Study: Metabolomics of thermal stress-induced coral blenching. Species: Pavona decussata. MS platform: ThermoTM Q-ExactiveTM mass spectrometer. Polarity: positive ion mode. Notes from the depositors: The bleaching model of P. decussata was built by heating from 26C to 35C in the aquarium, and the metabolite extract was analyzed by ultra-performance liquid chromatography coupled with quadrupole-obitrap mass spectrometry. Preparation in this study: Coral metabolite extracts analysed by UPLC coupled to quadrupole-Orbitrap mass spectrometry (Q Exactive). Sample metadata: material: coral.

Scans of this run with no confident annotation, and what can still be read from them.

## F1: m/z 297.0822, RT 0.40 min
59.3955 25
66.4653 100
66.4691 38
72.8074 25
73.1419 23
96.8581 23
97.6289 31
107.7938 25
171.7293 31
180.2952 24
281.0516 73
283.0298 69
Ion formula probably C12H13F3N2NaO2+. Some main peaks are unassigned, so the spectrum may be mixed.

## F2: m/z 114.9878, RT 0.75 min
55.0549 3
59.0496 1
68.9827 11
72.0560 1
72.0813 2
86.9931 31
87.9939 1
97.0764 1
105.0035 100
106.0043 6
Probably not a sample metabolite as such: magnesium adduct ion, MgC2H3O4+. (p = 0.84)

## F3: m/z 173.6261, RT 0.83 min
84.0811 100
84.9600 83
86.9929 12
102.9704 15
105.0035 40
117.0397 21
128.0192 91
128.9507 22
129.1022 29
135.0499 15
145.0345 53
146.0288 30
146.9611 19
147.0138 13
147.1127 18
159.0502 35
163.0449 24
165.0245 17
Reads as inorganic or metal-containing ion. This scan alone may not settle the call. (p = 0.78)

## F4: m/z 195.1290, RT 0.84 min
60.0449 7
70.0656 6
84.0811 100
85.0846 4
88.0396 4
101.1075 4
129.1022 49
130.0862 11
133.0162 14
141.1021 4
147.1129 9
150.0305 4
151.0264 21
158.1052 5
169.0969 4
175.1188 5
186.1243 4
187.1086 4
Fragments with one fitting formula: 60.0449 C2H6NO+.

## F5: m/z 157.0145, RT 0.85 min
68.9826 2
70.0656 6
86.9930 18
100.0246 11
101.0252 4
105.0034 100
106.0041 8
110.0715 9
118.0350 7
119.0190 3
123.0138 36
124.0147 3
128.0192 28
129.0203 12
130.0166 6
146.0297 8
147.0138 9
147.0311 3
No annotation.

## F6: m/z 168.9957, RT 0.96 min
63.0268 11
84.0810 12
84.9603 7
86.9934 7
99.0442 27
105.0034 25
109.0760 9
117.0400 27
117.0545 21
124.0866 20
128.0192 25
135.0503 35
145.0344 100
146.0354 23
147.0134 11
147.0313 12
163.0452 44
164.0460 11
No annotation.

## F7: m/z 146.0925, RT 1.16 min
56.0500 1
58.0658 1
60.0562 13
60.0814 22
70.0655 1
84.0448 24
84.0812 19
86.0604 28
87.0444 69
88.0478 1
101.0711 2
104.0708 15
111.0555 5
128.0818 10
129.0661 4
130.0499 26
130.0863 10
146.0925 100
Tentatively 4-guanidinobutanoic acid, NC(N)=NCCCC(=O)O (C5H11N3O2, [M+H]+). (p = 0.57).
Ranked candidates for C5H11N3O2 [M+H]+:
4-guanidinobutanoic acid, NC(N)=NCCCC(=O)O (57%)
4-(hydrazinylmethylideneamino)butanoic acid, NN=CNCCCC(=O)O (7%)
other (36%)
Fragment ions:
60.0814 C3H10N+ (loss of C2H2N2O2)
84.0448 C4H6NO+ (loss of CH6N2O)
86.0604 C4H8NO+ (loss of CH4N2O)
87.0444 C4H7O2+ (loss of CH5N3)
104.0708 C4H10NO2+ (loss of CH2N2)
111.0555 C5H7N2O+ (loss of H2O + NH3)
128.0818 C5H10N3O+ (loss of H2O)
129.0661 C5H9N2O2+ (loss of NH3)
146.0925 C5H12N3O2+ (precursor)

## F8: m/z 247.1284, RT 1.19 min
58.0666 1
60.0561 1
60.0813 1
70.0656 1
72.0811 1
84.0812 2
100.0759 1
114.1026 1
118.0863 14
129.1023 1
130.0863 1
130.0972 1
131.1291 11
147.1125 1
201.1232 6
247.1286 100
Likely formula C10H18N2O5 ([M+H]+, ion C10H19N2O5+). Likely class: Carboxylic acids and derivatives. (p = 0.90).
Ranked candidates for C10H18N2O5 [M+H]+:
gamma-glutamylvaline, CC(C)C(NC(=O)CCC(N)C(=O)O)C(=O)O (20%)
2-amino-5-[[(1S)-1-carboxybutyl]amino]-5-oxopentanoic acid, CCCC(NC(=O)CCC(N)C(=O)O)C(=O)O (15%)
other (65%)
Fragment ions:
70.0656 C4H8N+
72.0811 C4H10N+
84.0812 C5H10N+
100.0759 C5H10NO+
118.0863 C5H12NO2+
129.1023 C6H13N2O+
130.0863 C6H12NO2+
147.1125 C6H15N2O2+
201.1232 C9H17N2O3+ (loss of CH2O2)
247.1286 C10H19N2O5+ (precursor)

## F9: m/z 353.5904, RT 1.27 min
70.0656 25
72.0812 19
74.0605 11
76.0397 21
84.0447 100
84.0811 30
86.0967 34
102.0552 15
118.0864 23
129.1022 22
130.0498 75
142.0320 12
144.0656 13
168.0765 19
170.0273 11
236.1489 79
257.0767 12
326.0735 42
Fragments with one fitting formula: 144.0656 C6H10NO3+, 130.0498 C5H8NO3+, 129.1022 C6H13N2O+, 118.0864 C5H12NO2+, 102.0552 C4H8NO2+, 86.0967 C5H12N+, 84.0811 C5H10N+, 84.0447 C4H6NO+, 76.0397 C2H6NO2+, 74.0605 C3H8NO+, 72.0812 C4H10N+, 70.0656 C4H8N+. Often a marker: 84.0811 (lysine or pipecolate immonium), 84.0447 (glutamate or glutamine fragment), 70.0656 (proline immonium); isomers are possible.

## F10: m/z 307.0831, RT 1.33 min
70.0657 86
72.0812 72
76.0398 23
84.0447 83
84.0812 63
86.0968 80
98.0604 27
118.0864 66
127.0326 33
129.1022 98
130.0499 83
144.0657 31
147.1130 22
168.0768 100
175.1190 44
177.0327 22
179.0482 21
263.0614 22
Fragments with one fitting formula: 168.0768 C7H10N3O2+, 98.0604 C5H8NO+, 86.0968 C5H12N+, 84.0812 C5H10N+, 84.0447 C4H6NO+, 76.0398 C2H6NO2+, 72.0812 C4H10N+, 70.0657 C4H8N+. Often a marker: 86.0968 (leucine or isoleucine immonium), 84.0812 (lysine or pipecolate immonium), 84.0447 (glutamate or glutamine fragment); isomers are possible.

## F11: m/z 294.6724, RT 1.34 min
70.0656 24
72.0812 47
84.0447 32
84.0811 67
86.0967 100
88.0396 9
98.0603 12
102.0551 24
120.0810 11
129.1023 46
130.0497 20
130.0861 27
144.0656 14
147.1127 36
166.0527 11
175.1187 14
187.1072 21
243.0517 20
Fragments with one fitting formula: 88.0396 C3H6NO2+, 86.0967 C5H12N+, 84.0811 C5H10N+, 84.0447 C4H6NO+, 72.0812 C4H10N+, 70.0656 C4H8N+. Often a marker: 86.0967 (leucine or isoleucine immonium), 84.0811 (lysine or pipecolate immonium), 84.0447 (glutamate or glutamine fragment); isomers are possible.

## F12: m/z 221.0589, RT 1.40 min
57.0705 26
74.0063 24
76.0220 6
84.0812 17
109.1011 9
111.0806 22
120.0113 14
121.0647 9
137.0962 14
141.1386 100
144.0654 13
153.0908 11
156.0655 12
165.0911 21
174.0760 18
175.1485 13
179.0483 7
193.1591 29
Fragments with one fitting formula: 156.0655 C7H10NO3+, 144.0654 C6H10NO3+, 137.0962 C9H13O+, 111.0806 C7H11O+, 109.1011 C8H13+, 84.0812 C5H10N+, 57.0705 C4H9+. Often a marker: 84.0812 (lysine or pipecolate immonium); isomers are possible.

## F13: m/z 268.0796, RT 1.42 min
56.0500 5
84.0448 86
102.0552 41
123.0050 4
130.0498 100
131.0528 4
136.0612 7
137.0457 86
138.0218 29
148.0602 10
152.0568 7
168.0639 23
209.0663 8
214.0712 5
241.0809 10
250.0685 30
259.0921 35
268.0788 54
Mass differences fit H2O to 250.0685. Fragments with one fitting formula: 137.0457 C5H5N4O+, 130.0498 C5H8NO3+, 102.0552 C4H8NO2+, 84.0448 C4H6NO+, 56.0500 C3H6N+. Often a marker: 84.0448 (glutamate or glutamine fragment); isomers are possible.

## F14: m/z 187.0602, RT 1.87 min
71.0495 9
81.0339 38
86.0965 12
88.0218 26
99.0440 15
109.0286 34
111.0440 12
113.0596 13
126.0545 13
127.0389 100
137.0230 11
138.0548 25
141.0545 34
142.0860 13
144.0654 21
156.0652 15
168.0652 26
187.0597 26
Mass differences fit CH2O2 to 141.0545, C2H4O2 to 127.0389, C2H2O3 to 113.0596. Fragments with one fitting formula: 127.0389 C6H7O3+, 113.0596 C6H9O2+, 111.0440 C6H7O2+, 109.0286 C6H5O2+, 99.0440 C5H7O2+, 81.0339 C5H5O+, 71.0495 C4H7O+.

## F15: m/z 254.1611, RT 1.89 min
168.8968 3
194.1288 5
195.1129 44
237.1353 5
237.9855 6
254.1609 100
Ion formula probably C11H20N5O2+. (p = 0.80).
Ranked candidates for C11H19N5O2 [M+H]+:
Verpacamide A, NC(N)=NCCCC1NC(=O)C2CCCN2C1=O (41%)
other (59%)
Fragment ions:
194.1288 C10H16N3O+ (loss of CH4N2O)
195.1129 C10H15N2O2+ (loss of CH5N3)
237.1353 C11H17N4O2+ (loss of NH3)
254.1609 C11H20N5O2+ (precursor)

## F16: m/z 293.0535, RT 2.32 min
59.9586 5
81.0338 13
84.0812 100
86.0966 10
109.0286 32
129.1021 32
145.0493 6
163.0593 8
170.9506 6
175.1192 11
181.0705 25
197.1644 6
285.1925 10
Fragments with one fitting formula: 109.0286 C6H5O2+, 86.0966 C5H12N+, 84.0812 C5H10N+, 81.0338 C5H5O+. Often a marker: 84.0812 (lysine or pipecolate immonium); isomers are possible. Candidate ion formulas, none certain: C9H14N2O7P+, score 0.47.

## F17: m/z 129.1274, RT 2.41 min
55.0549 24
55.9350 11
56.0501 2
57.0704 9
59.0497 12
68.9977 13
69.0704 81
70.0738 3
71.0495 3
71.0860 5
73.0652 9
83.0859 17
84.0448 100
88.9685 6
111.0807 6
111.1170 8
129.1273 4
Likely formula C8H16O ([M+H]+, ion C8H17O+). (p = 0.98).
Ranked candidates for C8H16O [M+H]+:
1-Octen-3-ol, C=CC(O)CCCCC (10%)
2,5-dimethylhexanal, CC(C)CCC(C)C=O (3%)
other (87%)
Fragment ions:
55.0549 C4H7+ (loss of C4H10O)
57.0704 C4H9+ (loss of C4H8O)
59.0497 C3H7O+ (loss of C5H10)
69.0704 C5H9+ (loss of C3H8O)
71.0860 C5H11+ (loss of C3H6O)
73.0652 C4H9O+ (loss of C4H8)
83.0859 C6H11+ (loss of C2H6O)
111.1170 C8H15+ (loss of H2O)
129.1273 C8H17O+ (precursor)

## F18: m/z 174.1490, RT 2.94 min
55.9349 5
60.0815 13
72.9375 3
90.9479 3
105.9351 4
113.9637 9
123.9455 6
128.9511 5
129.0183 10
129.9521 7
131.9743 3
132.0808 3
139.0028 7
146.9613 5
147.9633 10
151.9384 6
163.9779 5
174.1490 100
The ion is C9H20NO2+.

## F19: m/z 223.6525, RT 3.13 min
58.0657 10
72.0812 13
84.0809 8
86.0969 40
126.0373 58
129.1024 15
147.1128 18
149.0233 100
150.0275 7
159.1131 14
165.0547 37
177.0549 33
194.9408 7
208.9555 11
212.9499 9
Unknown.

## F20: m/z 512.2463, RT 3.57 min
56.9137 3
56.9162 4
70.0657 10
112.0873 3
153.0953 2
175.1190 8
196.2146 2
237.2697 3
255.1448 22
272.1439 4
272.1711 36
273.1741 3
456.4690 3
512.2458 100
Likely formula C21H33N7O8 ([M+H]+, ion C21H34N7O8+). (p = 0.91).
Ranked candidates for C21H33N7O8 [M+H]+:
N=C(N)NCCCC(NC(=O)C1CCCN1C(=O)C(CCC(=O)O)NC(=O)C1CCC(=O)N1)C(=O)O (in silico) (13%)
other (87%)
Fragment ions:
70.0657 C4H8N+
112.0873 C5H10N3+
175.1190 C6H15N4O2+
512.2458 C21H34N7O8+ (precursor)

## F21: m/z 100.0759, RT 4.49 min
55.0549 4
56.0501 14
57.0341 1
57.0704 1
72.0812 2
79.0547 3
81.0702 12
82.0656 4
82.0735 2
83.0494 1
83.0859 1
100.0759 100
Likely formula C5H9NO ([M+H]+, ion C5H10NO+). (p = 0.81).
Fragment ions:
55.0549 C4H7+ (loss of CH3NO)
56.0501 C3H6N+ (loss of C2H4O)
57.0341 C3H5O+ (loss of C2H5N)
57.0704 C4H9+ (loss of HNCO)
72.0812 C4H10N+ (loss of CO)
82.0656 C5H8N+ (loss of H2O)
100.0759 C5H10NO+ (precursor)

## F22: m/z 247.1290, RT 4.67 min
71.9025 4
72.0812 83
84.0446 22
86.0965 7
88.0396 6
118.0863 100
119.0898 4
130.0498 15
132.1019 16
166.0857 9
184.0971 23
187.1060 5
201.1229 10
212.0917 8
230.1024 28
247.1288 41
Tentatively gamma-glutamylvaline, CC(C)C(NC(=O)CCC(N)C(=O)O)C(=O)O (C10H18N2O5, [M+H]+). (p = 0.68).
Ranked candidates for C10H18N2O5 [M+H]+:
gamma-glutamylvaline, CC(C)C(NC(=O)CCC(N)C(=O)O)C(=O)O (68%)
2-amino-5-[[(1S)-1-carboxybutyl]amino]-5-oxopentanoic acid, CCCC(NC(=O)CCC(N)C(=O)O)C(=O)O (4%)
other (28%)
Fragment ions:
72.0812 C4H10N+
84.0446 C4H6NO+
86.0965 C5H12N+
88.0396 C3H6NO2+
118.0863 C5H12NO2+
130.0498 C5H8NO3+
132.1019 C6H14NO2+
166.0857 C9H12NO2+ (loss of CH7NO3)
184.0971 C9H14NO3+ (loss of CH5NO2)
201.1229 C9H17N2O3+ (loss of CH2O2)
212.0917 C10H14NO4+ (loss of H2O + NH3)
230.1024 C10H16NO5+ (loss of NH3)
247.1288 C10H19N2O5+ (precursor)

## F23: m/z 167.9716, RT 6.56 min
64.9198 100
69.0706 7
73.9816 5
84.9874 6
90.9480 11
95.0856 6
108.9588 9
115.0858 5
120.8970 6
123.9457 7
Reads as inorganic or metal-containing ion. (p = 0.80)

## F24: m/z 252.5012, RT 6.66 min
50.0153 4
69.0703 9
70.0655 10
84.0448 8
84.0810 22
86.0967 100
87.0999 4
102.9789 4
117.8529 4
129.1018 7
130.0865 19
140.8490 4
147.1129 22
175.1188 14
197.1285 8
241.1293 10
Unassigned.

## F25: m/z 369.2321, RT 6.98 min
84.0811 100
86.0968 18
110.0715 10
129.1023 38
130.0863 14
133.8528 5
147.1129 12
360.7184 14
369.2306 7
Candidate ion formulas, none certain: C18H33N4O2S+, score 0.73. If right, neutral C18H32N4O2S, [M+H]+. If C18H33N4O2S+: main product ions: 147.1129 C6H15N2O2+, 130.0863 C6H12NO2+, 129.1023 C6H13N2O+, 110.0715 C5H8N3+, 86.0968 C5H12N+, 84.0811 C5H10N+.
